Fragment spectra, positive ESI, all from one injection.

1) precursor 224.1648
81.0701 ... 47 <C6H9+> / 84.0810 ... 7 <C5H10N+> / 89.0598 ... 26 / 90.0631 ... 17 / 95.0856 ... 11 <C7H11+> / 116.0707 ... 11 <C5H10NO2+> / 117.0547 ... 9 / 123.1169 ... 107 <C9H15+> / 164.0700 ... 7 / 164.1064 ... 12 <C10H14NO+> /
164.1436 ... 34 <C11H18N+> / 178.1221 ... 8 <C11H16NO+> / 180.1747 ... 8 <C12H22N+> / 192.1019 ... 12 / 206.0815 ... 9 / 206.1172 ... 30 / 211.0715 ... 10 / 224.1647 ... 999 <C13H22NO2+ (precursor)>
Annotation: Best ion formula, uncertain: C13H22NO2+. Estimated probability 0.89. Retention time: 3.2 min.

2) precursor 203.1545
80.9480 ... 15 / 82.0140 ... 47 / 82.9452 ... 34 / 100.0245 ... 145 / 118.0350 ... 20 / 144.0810 ... 999 <C10H10N+> / 179.9813 ... 173 / 197.9919 ... 80 / 203.1549 ... 91 <C13H19N2+ (precursor)>
Annotation: Best ion formula, uncertain: C13H19N2+. Estimated probability 0.65. Retention time: 0.7 min.

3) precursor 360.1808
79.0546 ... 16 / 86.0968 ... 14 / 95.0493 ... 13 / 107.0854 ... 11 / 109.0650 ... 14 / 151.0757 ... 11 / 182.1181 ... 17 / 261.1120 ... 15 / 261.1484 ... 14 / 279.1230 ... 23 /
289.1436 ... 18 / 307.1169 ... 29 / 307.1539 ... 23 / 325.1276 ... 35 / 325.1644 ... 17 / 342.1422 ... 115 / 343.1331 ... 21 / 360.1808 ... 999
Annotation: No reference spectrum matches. No formula scored well. By mass alone: 151.0757 C9H11O2+, 109.0650 C7H9O+, 107.0854 C8H11+, 95.0493 C6H7O+, 86.0968 C5H12N+, 79.0546 C6H7+. Retention time: 3.8 min.

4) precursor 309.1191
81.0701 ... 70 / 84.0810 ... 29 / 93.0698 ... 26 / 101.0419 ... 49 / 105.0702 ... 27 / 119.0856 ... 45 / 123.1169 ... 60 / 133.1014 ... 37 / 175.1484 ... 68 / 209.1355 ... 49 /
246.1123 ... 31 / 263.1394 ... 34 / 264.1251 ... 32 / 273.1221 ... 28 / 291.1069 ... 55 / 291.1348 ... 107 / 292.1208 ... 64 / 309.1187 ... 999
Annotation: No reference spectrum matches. No formula scored well. By mass alone: 123.1169 C9H15+, 119.0856 C9H11+, 105.0702 C8H9+, 93.0698 C7H9+, 84.0810 C5H10N+, 81.0701 C6H9+. Retention time: 2.4 min.

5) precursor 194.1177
102.0915 ... 34 <C5H12NO+> / 115.0753 ... 38 <C6H11O2+> / 117.0701 ... 33 <C9H9+> / 135.0443 ... 45 <C8H7O2+> / 136.0757 ... 37 <C8H10NO+> / 137.0827 ... 27 <C8H11NO+•> / 149.0706 ... 30 / 151.0754 ... 46 <C9H11O2+> / 152.0710 ... 26 <C8H10NO2+> / 158.1542 ... 38 /
162.0914 ... 30 <C10H12NO+> / 165.0916 ... 30 <C10H13O2+> / 166.0864 ... 37 <C9H12NO2+> / 166.1227 ... 31 <C10H16NO+> / 176.0691 ... 41 / 176.1068 ... 129 <C11H14NO+> / 181.0607 ... 79 / 194.1173 ... 999 <C11H16NO2+ (precursor)>
Annotation: C11H16NO2+; most likely C11H15NO2 as [M+H]+. No structure assigned. Estimated probability 0.83. Retention time: 2.5 min.

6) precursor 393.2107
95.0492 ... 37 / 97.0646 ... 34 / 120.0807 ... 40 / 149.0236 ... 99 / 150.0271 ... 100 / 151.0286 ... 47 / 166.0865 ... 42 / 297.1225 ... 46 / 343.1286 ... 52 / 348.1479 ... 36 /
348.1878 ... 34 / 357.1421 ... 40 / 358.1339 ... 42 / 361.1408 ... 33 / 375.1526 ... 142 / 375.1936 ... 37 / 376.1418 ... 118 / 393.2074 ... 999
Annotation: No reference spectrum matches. No formula scored well. By mass alone: 166.0865 C9H12NO2+, 120.0807 C8H10N+, 97.0646 C6H9O+, 95.0492 C6H7O+. Retention time: 3.5 min.

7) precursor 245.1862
86.0966 ... 999 <C5H12N+> / 100.0757 ... 16 / 128.0707 ... 22 / 132.1021 ... 26 / 199.1233 ... 63 / 227.0825 ... 16 / 227.1180 ... 66 / 245.1866 ... 31 <C12H25N2O3+ (precursor)>
Annotation: C12H25N2O3+; most likely C12H24N2O3 as [M+H]+. No structure assigned. Estimated probability 0.98. Retention time: 3.2 min.
Ranked candidates for C12H24N2O3 [M+H]+: 30% Leucylleucine, CC(C)CC(N)C(=O)NC(CC(C)C)C(=O)O | 4% H-Leu-Ile-OH, CCC(C)C(NC(=O)C(N)CC(C)C)C(=O)O | 3% H-Ile-Leu-OH, CCC(C)C(N)C(=O)NC(CC(C)C)C(=O)O | 63% none of these

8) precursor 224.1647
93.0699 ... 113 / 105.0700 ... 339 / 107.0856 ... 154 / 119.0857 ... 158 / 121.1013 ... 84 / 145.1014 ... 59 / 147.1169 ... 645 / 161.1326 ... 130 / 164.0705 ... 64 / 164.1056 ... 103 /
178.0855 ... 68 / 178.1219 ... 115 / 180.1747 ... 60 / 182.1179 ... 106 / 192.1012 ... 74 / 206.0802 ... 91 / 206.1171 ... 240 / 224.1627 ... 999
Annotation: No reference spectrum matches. No formula scored well. Mass differences fit C3H6 to 182.1179, C2H6O to 178.1219. By mass alone: 161.1326 C12H17+, 147.1169 C11H15+, 119.0857 C9H11+, 107.0856 C8H11+, 105.0700 C8H9+, 93.0699 C7H9+. Retention time: 3.9 min.

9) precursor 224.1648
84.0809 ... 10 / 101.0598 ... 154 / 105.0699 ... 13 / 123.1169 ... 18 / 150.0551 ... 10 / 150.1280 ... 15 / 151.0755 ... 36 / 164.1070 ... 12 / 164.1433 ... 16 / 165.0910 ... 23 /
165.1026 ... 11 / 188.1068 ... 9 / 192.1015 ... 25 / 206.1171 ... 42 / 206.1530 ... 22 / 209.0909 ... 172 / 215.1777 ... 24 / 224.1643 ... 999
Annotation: Best ion formula, uncertain: C13H22NO2+. Retention time: 0.7 min.

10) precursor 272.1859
86.0602 ... 45 <C4H8NO+> / 87.0441 ... 70 <C4H7O2+> / 98.0602 ... 83 <C5H8NO+> / 100.0756 ... 41 <C5H10NO+> / 100.1122 ... 77 <C6H14N+> / 101.0598 ... 145 <C5H9O2+> / 104.0706 ... 69 <C4H10NO2+> / 140.1071 ... 153 <C8H14NO+> / 168.1020 ... 136 <C9H14NO2+> / 191.1071 ... 37 /
204.1232 ... 999 <C9H18NO4+> / 209.1653 ... 45 / 219.1018 ... 49 / 227.1756 ... 202 / 237.1123 ... 102 / 254.1758 ... 30 / 255.1224 ... 79 / 272.1867 ... 423 <C14H26NO4+ (precursor)>
Annotation: Best ion formula, uncertain: C14H26NO4+. Estimated probability 0.80. Retention time: 3.2 min.

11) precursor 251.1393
120.0810 ... 147 <C8H10N+> / 122.0602 ... 28 <C7H8NO+> / 124.0760 ... 61 <C7H10NO+> / 148.0758 ... 34 <C9H10NO+> / 154.0868 ... 35 <C8H12NO2+> / 164.1074 ... 32 <C10H14NO+> / 178.1228 ... 43 <C11H16NO+> / 188.1076 ... 42 <C12H14NO+> / 190.1232 ... 31 <C12H16NO+> / 191.1210 ... 28 /
192.1018 ... 38 <C11H14NO2+> / 205.1355 ... 65 / 206.1178 ... 152 <C12H16NO2+> / 219.1140 ... 72 / 233.0918 ... 32 / 233.1294 ... 297 <C13H17N2O2+> / 234.1127 ... 123 <C13H16NO3+> / 251.1396 ... 999 <C13H19N2O3+ (precursor)>
Annotation: C13H19N2O3+; most likely C13H18N2O3 as [M+H]+. No structure assigned. Estimated probability 0.84. Retention time: 3.1 min.

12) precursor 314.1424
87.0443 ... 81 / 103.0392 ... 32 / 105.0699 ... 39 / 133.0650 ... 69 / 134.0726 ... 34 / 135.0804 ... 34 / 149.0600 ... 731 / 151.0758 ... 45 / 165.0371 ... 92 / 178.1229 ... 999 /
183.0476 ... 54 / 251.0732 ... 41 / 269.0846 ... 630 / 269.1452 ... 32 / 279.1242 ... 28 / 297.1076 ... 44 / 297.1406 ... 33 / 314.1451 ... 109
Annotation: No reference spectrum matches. Tentative formulas, best first: C15H24NO4S+ 0.79. If right, neutral C15H23NO4S, [M+H]+. If C15H24NO4S+: fragments: 269.0846 C13H17O4S+, 251.0732 C13H15O3S+, 183.0476 C9H11O2S+, 178.1229 C11H16NO+, 165.0371 C9H9OS+, 151.0758 C9H11O2+, 149.0600 C9H9O2+, 133.0650 C9H9O+, 87.0443 C4H7O2+. Mass differences fit C2H7N to 269.0846. Retention time: 2.3 min.

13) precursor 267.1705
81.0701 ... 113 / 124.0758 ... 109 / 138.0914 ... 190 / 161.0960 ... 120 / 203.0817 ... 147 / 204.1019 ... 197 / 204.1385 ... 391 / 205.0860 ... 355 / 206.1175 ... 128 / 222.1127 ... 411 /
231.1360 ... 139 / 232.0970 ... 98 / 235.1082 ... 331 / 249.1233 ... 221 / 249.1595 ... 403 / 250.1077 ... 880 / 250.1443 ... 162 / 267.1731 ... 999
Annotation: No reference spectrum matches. No formula scored well. Mass differences fit NH3 to 250.1443, H2O to 249.1595, C2H7N to 222.1127. By mass alone: 161.0960 C11H13O+, 138.0914 C8H12NO+, 124.0758 C7H10NO+, 81.0701 C6H9+. Retention time: 3.7 min.

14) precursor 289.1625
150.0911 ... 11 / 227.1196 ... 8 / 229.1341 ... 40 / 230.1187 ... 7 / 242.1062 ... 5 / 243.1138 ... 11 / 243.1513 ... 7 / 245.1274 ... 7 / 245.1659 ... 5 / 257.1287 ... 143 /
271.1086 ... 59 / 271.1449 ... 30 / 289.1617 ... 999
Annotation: Ion formula C12H26NaO6+; adduct and structure open. This ion alone may not settle the call. Retention time: 3.3 min.

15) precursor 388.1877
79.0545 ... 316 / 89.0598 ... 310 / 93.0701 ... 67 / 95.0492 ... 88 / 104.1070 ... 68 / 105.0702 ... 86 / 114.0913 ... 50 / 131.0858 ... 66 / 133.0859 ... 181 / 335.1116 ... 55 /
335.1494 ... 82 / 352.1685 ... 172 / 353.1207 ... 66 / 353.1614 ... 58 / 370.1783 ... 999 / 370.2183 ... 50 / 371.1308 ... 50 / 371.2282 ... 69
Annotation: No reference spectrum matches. Tentative formulas, best first: C18H31NO6P+ 0.28. Mass differences fit H2O to 370.1783. By mass alone: 131.0858 C10H11+, 114.0913 C6H12NO+, 105.0702 C8H9+, 104.1070 C5H14NO+, 95.0492 C6H7O+, 93.0701 C7H9+, 89.0598 C4H9O2+, 79.0545 C6H7+. Retention time: 3.1 min.

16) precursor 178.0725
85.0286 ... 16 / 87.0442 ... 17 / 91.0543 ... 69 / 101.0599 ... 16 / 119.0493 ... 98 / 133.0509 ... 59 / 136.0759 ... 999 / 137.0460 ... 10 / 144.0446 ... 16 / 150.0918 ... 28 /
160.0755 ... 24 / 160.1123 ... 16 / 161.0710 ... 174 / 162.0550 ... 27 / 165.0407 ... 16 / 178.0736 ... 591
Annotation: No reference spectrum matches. No formula scored well. By mass alone: 136.0759 C8H10NO+, 133.0509 C6H5N4+. Retention time: 1.1 min.

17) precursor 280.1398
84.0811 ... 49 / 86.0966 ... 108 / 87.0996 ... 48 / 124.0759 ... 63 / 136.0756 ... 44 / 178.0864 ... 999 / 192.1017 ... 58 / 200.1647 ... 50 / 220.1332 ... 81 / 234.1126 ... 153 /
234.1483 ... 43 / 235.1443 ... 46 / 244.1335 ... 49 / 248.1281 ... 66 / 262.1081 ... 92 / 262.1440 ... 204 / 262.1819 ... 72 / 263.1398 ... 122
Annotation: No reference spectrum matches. Tentative formulas, best first: C11H22NO7+ 0.13. By mass alone: 86.0966 C5H12N+. Retention time: 3.7 min.

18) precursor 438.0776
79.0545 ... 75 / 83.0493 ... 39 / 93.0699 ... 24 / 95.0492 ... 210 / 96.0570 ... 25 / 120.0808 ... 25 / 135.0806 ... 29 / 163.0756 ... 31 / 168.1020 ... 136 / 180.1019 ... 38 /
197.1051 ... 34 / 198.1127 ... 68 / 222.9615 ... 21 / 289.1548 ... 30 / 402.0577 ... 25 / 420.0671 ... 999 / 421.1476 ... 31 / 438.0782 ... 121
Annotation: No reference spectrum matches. Tentative formulas, best first: C14H22ClNNaO11+ 0.85; C20H21ClNO6S+ 0.13. If right, neutral C14H22ClNO11, [M+Na]+. If C14H22ClNNaO11+: fragment formulas: 420.0671 C14H20ClNNaO10+, 198.1127 C10H16NO3+, 168.1020 C9H14NO2+, 95.0492 C6H7O+, 79.0545 C6H7+. Mass differences fit H2O to 420.0671. Retention time: 3.6 min.

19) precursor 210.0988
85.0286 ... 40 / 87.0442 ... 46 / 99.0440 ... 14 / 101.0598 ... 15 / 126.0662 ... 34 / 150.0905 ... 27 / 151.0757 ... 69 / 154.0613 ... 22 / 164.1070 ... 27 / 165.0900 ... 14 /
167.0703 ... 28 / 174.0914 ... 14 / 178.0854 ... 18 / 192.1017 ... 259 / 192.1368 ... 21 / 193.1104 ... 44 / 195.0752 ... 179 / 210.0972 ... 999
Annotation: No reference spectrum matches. No formula scored well. By mass alone: 164.1070 C10H14NO+, 154.0613 C6H8N3O2+, 151.0757 C9H11O2+, 126.0662 C5H8N3O+, 101.0598 C5H9O2+, 87.0442 C4H7O2+. Retention time: 1.4 min.

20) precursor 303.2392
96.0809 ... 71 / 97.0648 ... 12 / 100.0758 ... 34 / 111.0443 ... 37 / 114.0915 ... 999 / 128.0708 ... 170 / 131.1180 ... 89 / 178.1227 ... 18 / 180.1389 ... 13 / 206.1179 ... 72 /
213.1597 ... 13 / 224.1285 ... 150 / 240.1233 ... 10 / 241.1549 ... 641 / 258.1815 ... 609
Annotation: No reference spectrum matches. Tentative formulas, best first: C14H31N4O3+ 0.54. If right, neutral C14H30N4O3, [M+H]+. If C14H31N4O3+: fragments: 258.1815 C12H24N3O3+, 131.1180 C6H15N2O+, 128.0708 C6H10NO2+, 114.0915 C6H12NO+, 96.0809 C6H10N+. Mass differences fit C2H7N to 258.1815. Retention time: 2.1 min.

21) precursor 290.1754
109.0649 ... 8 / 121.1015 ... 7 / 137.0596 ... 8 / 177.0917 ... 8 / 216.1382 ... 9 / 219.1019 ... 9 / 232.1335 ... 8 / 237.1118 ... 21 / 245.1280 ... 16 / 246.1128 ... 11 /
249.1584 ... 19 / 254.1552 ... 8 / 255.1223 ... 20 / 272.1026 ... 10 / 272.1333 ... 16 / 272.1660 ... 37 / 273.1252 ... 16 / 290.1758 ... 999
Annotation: Best ion formula, uncertain: C17H24NO3+. Retention time: 2.7 min.

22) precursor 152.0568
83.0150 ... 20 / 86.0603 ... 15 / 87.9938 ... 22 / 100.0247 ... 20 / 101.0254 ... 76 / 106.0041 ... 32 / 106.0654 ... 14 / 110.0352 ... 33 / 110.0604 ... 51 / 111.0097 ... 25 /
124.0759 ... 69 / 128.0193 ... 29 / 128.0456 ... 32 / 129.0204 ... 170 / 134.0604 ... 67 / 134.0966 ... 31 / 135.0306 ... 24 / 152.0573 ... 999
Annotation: Ion formula C5H6N5O+; adduct and structure open. Retention time: 0.8 min.

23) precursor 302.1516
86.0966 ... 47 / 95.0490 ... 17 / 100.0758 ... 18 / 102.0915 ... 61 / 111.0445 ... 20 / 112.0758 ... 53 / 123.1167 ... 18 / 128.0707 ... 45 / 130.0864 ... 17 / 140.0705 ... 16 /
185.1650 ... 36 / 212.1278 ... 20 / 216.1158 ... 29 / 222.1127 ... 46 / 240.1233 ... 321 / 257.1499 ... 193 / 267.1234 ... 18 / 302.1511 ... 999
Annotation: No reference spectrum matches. No formula scored well. By mass alone: 140.0705 C7H10NO2+, 130.0864 C6H12NO2+, 128.0707 C6H10NO2+, 123.1167 C9H15+, 112.0758 C6H10NO+, 111.0445 C6H7O2+, 102.0915 C5H12NO+, 100.0758 C5H10NO+, 95.0490 C6H7O+, 86.0966 C5H12N+. Retention time: 2.1 min.

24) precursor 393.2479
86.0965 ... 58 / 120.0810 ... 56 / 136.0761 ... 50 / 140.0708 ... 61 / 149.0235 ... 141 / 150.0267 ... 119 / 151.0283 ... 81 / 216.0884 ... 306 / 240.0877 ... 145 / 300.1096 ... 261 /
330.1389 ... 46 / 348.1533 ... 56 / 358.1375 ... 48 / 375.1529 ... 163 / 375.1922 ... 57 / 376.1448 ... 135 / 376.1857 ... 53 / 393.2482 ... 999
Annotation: Ion formula C18H34N4NaO4+; adduct and structure open. This ion alone may not settle the call. Retention time: 3.3 min.

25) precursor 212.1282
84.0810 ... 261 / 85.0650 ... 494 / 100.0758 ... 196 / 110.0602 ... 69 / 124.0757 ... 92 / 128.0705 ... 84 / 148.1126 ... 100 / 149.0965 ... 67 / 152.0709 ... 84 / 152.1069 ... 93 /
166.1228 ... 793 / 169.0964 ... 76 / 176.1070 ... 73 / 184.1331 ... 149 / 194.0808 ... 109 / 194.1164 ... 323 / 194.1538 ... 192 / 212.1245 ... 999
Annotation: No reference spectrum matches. No formula scored well. Mass differences fit CO to 184.1331, CH2O2 to 166.1228, C2H4O2 to 152.1069, CH2O2 + H2O to 148.1126. By mass alone: 166.1228 C10H16NO+, 152.1069 C9H14NO+, 152.0709 C8H10NO2+, 149.0965 C10H13O+, 148.1126 C10H14N+, 128.0705 C6H10NO2+, 124.0757 C7H10NO+, 110.0602 C6H8NO+, 100.0758 C5H10NO+, 85.0650 C5H9O+, 84.0810 C5H10N+. Retention time: 2.2 min.

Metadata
Source given for the study: Ocean Environmental Samples
Mass spectrometer: Q Exactive
Method: Q Exactive
Study: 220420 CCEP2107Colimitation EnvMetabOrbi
Tags: Ocean
